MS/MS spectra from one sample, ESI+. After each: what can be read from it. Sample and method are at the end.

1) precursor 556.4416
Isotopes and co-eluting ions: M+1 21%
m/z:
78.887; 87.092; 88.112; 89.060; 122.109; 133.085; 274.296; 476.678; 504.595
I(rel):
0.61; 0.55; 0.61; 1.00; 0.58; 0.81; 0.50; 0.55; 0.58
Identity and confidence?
Peaks explained: 133.085 C6H13O3+, 89.060 C4H9O2+. Tentative composition C28H62NO9+. Estimated probability 0.71. Observed at 21.0 min. Collision energy 30.

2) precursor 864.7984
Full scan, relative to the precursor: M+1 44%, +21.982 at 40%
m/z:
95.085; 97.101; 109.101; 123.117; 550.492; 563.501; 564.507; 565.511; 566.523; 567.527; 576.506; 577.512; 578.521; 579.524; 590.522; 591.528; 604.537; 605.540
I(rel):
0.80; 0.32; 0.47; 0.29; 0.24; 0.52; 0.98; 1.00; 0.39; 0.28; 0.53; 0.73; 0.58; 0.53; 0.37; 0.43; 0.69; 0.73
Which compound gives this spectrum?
The ion is C54H106NO6+. A better scan would help confirm this. Observed at 21.0 min. Collision energy 30.

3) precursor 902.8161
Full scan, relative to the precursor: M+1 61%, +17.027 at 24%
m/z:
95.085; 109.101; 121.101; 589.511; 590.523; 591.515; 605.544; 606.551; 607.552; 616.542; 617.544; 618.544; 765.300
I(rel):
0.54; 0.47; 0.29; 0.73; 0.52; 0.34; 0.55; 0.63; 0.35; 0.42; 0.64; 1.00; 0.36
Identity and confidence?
The ion is C57H108NO6+. Observed at 21.0 min. Collision energy 30.

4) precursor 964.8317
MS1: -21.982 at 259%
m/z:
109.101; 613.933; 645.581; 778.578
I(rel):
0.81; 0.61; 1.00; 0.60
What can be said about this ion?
Fragments: 645.581 C42H77O4+, 109.101 C8H13+. Tentative composition C62H110NO6+. Estimated probability 0.89. Observed at 21.0 min. Collision energy 30.

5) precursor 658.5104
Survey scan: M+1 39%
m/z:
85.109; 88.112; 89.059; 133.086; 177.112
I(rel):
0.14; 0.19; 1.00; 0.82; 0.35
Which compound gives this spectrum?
Main product ions: 133.086 C6H13O3+, 89.059 C4H9O2+. Tentative composition C33H72NO11+. Likely class: Organooxygen compounds. Estimated probability 0.63. Observed at 21.1 min. Collision energy 30.
Possible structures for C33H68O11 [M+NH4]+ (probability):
C13-Alcohol-10-ethoxylate, CCCCCCCCCCCCCOCCOCCOCCOCCOCCOCCOCCOCCOCCOCCO: 16%
not listed: 84%

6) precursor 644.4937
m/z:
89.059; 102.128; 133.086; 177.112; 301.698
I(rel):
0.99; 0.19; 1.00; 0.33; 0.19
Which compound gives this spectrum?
Peaks explained: 133.086 C6H13O3+, 89.059 C4H9O2+. Tentatively CCCCCCCCCCCCOCCOCCOCCOCCOCCOCCOCCOCCOCCOCCO or a related isomer (C32H66O11, [M+NH4]+). Likely class: Organooxygen compounds. Estimated probability 0.52. Observed at 21.1 min. Collision energy 30.
Possible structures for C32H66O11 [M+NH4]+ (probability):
CCCCCCCCCCCCOCCOCCOCCOCCOCCOCCOCCOCCOCCOCCO: 52%
CCCCCCOCCOCCOCCOCCOCCOCCOCCOCCOCCOCCOCCCCCC: 10%
not listed: 38%

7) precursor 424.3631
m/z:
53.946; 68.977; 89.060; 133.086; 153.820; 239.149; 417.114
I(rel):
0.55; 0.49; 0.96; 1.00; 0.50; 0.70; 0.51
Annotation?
Tentatively Laureth-5, CCCCCCCCCCCCOCCOCCOCCOCCOCCO or a related isomer (C22H46O6, [M+NH4]+). Estimated probability 0.51. Observed at 21.1 min. Collision energy 30.
Possible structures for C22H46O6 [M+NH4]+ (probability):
Laureth-5, CCCCCCCCCCCCOCCOCCOCCOCCOCCO: 51%
not listed: 49%

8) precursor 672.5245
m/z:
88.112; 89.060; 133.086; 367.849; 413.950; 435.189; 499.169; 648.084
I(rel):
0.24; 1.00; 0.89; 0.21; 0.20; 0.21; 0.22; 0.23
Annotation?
Small ions: 133.086 C6H13O3+, 89.060 C4H9O2+, 88.112 C5H14N+. Observed at 21.1 min. Collision energy 30.

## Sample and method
Organism: Caenorhabditis elegans
Instrument: Thermo Orbitrap ID-X Tribrid
Study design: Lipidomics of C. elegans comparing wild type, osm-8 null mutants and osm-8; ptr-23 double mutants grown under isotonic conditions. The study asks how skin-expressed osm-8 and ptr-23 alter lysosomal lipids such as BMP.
Material: whole worms (day 1 adults)
Method: positive mode lipidomics, C18
Genotype: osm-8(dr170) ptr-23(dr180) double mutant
Medium: NGM plates with OP50, 51 mM NaCl
Time: day 1 adult
Data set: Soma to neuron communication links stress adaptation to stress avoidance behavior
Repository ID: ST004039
